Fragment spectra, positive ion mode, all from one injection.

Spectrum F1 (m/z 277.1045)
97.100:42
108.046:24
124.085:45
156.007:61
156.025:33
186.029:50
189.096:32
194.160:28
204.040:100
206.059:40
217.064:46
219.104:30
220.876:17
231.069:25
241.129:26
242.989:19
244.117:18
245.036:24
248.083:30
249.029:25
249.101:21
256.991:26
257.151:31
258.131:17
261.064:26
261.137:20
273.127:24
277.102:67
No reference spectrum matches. Formula: undetermined. Precursor loses HCl to 241.129. By mass alone: 97.100 C7H13+. tR 2.4 min.

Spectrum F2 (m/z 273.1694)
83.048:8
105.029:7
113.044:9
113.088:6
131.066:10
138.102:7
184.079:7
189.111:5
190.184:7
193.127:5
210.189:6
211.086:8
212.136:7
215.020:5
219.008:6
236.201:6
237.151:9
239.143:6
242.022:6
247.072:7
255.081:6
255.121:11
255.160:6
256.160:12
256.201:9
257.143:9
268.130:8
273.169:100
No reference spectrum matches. Formula: undetermined. Precursor loses H2O to 255.160, 2 H2O to 237.151. tR 2.9 min.

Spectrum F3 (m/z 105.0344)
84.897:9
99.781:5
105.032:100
Best ion formula, uncertain: C7H5O+. May be an in-source fragment. tR 0.9 min.

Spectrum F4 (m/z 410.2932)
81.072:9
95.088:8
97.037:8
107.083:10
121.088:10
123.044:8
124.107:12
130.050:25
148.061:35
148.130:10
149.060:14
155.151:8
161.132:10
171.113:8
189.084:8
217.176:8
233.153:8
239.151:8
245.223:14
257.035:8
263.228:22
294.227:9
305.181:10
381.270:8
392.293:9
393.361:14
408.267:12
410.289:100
Ion formula C23H40NO5+; adduct and structure open. A better scan would help confirm this. tR 5.4 min.

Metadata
Source: Homo sapiens
Mass spectrometer: maXis
Sample: method: reverse phase C18, positive ESI, maXis II; treatment: decomposition of donor body outdoors; clinical group: deceased; extract: 80% methanol; material: skin swab
Data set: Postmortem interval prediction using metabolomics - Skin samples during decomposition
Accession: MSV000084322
